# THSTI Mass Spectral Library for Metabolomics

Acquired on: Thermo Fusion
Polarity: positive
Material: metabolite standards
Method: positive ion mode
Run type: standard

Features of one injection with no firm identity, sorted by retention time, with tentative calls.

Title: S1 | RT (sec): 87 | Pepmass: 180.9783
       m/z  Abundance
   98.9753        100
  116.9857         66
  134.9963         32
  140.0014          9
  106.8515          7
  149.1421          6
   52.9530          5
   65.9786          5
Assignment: Likely inorganic or metal-containing ion. (p = 0.80)

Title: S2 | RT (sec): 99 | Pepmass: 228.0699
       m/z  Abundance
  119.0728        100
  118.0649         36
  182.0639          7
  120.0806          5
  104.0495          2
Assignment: [M+H]+ of C9H10N2O5; best candidate, uncertain: 3-nitro-l-tyrosine, NC(Cc1ccc(O)c([N+](=O)[O-])c1)C(=O)O. The selected precursor is its M+1 isotope peak. (p = 0.53)

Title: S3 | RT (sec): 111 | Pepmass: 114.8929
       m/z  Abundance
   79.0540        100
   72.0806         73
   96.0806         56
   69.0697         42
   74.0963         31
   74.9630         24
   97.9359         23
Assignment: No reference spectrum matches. Formula: undetermined.

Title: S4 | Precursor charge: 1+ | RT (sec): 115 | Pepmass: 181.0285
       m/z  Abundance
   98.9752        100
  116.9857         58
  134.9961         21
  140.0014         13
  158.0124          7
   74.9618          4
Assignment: Reads as calcium adduct ion (CaC6H9N2O2+). (p = 0.89)

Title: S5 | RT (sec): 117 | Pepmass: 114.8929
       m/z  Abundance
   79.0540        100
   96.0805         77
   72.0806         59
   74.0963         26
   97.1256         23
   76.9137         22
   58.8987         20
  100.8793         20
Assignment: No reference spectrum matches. Formula: undetermined.

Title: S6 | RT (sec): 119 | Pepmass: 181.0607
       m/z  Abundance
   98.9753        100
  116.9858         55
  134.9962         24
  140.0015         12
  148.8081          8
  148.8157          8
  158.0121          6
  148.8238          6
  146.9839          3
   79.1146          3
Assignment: Ion formula C8H9N2O3+; adduct and structure open. May be an in-source fragment. Some main peaks are unassigned, so the spectrum may be mixed.

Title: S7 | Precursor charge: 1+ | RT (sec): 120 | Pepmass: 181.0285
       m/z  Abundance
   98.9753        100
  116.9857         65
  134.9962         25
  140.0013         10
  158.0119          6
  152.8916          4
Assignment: Reads as calcium adduct ion (CaC6H9N2O2+). (p = 0.89)

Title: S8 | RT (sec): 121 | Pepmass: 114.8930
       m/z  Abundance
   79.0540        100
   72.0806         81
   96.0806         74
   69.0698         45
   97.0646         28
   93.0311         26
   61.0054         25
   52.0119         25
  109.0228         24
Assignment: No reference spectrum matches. Formula: undetermined.

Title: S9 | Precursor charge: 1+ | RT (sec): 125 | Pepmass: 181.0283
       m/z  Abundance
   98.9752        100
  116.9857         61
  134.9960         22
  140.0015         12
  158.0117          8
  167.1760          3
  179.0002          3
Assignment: Reads as calcium adduct ion (CaC6H9N2O2+). (p = 0.89)

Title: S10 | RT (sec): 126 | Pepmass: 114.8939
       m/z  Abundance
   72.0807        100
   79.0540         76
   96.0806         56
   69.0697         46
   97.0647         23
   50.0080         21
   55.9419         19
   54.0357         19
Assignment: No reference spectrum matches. Formula: undetermined.

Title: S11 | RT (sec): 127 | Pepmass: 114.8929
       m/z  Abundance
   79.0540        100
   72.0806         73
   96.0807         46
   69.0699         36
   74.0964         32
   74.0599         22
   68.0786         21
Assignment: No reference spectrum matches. Formula: undetermined.

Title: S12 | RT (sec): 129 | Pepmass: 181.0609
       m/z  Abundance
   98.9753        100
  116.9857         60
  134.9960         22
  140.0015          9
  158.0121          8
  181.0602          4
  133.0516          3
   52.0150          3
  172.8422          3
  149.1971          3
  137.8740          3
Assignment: Ion formula C8H9N2O3+; adduct and structure open. May be an in-source fragment. Some main peaks are unassigned, so the spectrum may be mixed.

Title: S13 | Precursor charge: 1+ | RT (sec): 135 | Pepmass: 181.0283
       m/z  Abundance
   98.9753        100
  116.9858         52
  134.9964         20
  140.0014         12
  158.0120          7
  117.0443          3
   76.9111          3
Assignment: Reads as calcium adduct ion (CaC6H9N2O2+). (p = 0.89)

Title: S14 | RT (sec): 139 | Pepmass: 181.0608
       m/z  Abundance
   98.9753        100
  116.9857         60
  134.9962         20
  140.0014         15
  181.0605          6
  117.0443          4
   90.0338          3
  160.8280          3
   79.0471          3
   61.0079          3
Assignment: Ion formula C8H9N2O3+; adduct and structure open. May be an in-source fragment. Some main peaks are unassigned, so the spectrum may be mixed.

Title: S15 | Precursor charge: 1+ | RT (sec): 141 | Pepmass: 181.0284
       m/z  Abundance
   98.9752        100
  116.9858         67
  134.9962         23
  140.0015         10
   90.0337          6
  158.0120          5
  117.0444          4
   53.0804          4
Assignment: Reads as calcium adduct ion (CaC6H9N2O2+). (p = 0.89)

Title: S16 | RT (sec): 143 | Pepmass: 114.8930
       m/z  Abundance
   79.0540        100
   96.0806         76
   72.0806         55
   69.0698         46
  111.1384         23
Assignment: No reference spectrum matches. Formula: undetermined.

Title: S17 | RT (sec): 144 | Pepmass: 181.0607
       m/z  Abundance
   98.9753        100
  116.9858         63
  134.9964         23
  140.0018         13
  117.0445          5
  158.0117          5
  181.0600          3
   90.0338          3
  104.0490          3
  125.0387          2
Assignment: Ion formula C8H9N2O3+; adduct and structure open. May be an in-source fragment. Some main peaks are unassigned, so the spectrum may be mixed.

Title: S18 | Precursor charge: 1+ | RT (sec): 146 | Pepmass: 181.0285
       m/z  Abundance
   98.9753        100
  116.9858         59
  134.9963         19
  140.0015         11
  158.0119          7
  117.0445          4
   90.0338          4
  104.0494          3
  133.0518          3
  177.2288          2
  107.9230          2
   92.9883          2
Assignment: Reads as calcium adduct ion (CaC6H9N2O2+). (p = 0.89)

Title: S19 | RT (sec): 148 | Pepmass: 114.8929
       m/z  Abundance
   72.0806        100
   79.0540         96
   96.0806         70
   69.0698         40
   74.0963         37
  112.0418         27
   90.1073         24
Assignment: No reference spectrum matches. Formula: undetermined.

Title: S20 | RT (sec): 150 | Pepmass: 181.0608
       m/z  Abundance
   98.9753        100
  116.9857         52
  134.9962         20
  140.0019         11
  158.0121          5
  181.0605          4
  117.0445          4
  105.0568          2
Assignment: Ion formula C8H9N2O3+; adduct and structure open. May be an in-source fragment. Some main peaks are unassigned, so the spectrum may be mixed.

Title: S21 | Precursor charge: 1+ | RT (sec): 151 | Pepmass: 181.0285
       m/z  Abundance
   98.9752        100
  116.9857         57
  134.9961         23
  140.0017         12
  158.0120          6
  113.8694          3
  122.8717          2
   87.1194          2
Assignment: Reads as calcium adduct ion (CaC6H9N2O2+). (p = 0.89)

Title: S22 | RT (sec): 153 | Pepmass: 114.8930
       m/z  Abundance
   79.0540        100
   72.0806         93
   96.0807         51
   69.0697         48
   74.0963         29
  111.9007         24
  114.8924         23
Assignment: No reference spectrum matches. Formula: undetermined.

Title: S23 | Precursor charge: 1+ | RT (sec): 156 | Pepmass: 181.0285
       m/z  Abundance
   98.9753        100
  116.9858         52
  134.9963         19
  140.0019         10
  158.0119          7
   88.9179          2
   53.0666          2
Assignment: Reads as calcium adduct ion (CaC6H9N2O2+). (p = 0.89)

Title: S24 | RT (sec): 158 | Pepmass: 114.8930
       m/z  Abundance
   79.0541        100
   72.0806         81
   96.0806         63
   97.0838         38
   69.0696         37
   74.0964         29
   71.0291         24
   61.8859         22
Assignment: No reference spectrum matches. Formula: undetermined.

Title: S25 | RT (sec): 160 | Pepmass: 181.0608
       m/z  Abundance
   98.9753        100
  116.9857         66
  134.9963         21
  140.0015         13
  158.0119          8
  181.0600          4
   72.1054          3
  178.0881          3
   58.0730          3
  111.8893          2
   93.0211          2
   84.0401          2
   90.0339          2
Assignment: Ion formula C8H9N2O3+; adduct and structure open. May be an in-source fragment. Some main peaks are unassigned, so the spectrum may be mixed.
